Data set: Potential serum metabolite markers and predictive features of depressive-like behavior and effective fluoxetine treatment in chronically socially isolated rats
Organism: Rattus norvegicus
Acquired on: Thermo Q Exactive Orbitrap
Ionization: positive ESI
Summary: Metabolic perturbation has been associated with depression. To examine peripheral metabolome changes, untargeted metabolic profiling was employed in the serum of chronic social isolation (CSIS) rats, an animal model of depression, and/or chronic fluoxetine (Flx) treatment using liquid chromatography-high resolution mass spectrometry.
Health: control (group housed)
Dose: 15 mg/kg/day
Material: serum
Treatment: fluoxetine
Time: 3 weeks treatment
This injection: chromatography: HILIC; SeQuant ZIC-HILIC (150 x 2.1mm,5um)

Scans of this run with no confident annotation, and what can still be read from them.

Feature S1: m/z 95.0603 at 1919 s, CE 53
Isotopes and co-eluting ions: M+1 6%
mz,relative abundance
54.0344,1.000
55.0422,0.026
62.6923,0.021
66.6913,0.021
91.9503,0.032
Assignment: Composition C5H7N2+; not identified further. (p = 1.00).
Annotated peaks: 54.0344 C3H4N+ (loss of C2H3N)

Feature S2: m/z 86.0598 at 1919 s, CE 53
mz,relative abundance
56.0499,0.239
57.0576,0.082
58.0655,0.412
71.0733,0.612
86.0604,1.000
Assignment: Ion C4H8NO+, likely [M+H]+ of C4H7NO; structure open. (p = 0.88) The spectrum may be mixed.
Annotated peaks: 56.0499 C3H6N+ (loss of CH2O); 58.0655 C3H8N+ (loss of CO); 86.0604 C4H8NO+ precursor
Structure candidates for C4H7NO [M+H]+, most likely first: 13% 2-Pyrrolidinone, OC1=NCCC1; 4% 1-(aziridin-1-yl)ethanone, CC(=O)N1CC1; 83% other

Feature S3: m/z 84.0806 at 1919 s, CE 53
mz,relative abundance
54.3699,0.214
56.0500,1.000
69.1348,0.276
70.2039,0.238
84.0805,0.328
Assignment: Composition C5H10N+; not identified further. A better scan would help confirm this. (p = 0.98) The spectrum may be mixed.
Annotated peaks: 56.0500 C3H6N+ (loss of C2H4); 84.0805 C5H10N+ precursor
Structure candidates for C5H11NO [M+H-H2O]+, most likely first: 16% N-Butylformamide, CCCCNC=O; 3% Diethylformamide, CCN(C=O)CC; 81% other

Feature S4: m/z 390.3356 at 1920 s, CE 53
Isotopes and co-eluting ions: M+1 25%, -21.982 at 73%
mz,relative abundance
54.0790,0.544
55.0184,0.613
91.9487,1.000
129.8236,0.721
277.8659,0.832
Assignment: Tentative composition C25H44NO2+. A better scan would help confirm this. Some main peaks are unassigned, so the spectrum may be mixed.

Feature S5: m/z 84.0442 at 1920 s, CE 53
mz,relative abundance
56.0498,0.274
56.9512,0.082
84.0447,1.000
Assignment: Ion C4H6NO+, likely [M+H]+ of C4H5NO; structure open. (p = 0.88) The spectrum may be mixed.
Annotated peaks: 56.0498 C3H6N+ (loss of CO); 84.0447 C4H6NO+ precursor

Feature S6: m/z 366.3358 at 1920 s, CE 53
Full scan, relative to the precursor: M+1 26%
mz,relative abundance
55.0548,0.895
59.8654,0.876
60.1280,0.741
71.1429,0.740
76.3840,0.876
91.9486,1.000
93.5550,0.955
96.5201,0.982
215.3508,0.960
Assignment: Composition C23H44NO2+; not identified further. Some main peaks are unassigned, so the spectrum may be mixed.

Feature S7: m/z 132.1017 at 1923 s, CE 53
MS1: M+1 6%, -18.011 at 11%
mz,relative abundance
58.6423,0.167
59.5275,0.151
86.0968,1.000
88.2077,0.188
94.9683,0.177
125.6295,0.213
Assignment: Ion C6H14NO2+, likely [M+H]+ of C6H13NO2; structure open. Class: Carboxylic acids and derivatives. A better scan would help confirm this. (p = 0.71).
Annotated peaks: 86.0968 C5H12N+ (loss of CH2O2)
Structure candidates for C6H13NO2 [M+H]+, most likely first: 25% Isoleucine, CCC(C)C(N)C(=O)O; 5% Leucine, CC(C)CC(N)C(=O)O; 70% other

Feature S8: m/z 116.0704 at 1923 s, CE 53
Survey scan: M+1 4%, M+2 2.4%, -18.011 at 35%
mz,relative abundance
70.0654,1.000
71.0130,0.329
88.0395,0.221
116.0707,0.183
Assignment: Tentatively Proline, O=C(O)C1CCCN1 (C5H9NO2, [M+H]+). Class: Carboxylic acids and derivatives. (p = 0.59).
Annotated peaks: 70.0654 C4H8N+ (loss of CH2O2); 71.0130 C3H3O2+ (loss of C2H7N); 88.0395 C3H6NO2+ (loss of C2H4); 116.0707 C5H10NO2+ precursor
Structure candidates for C5H9NO2 [M+H]+, most likely first: 59% Proline, O=C(O)C1CCCN1; 41% other
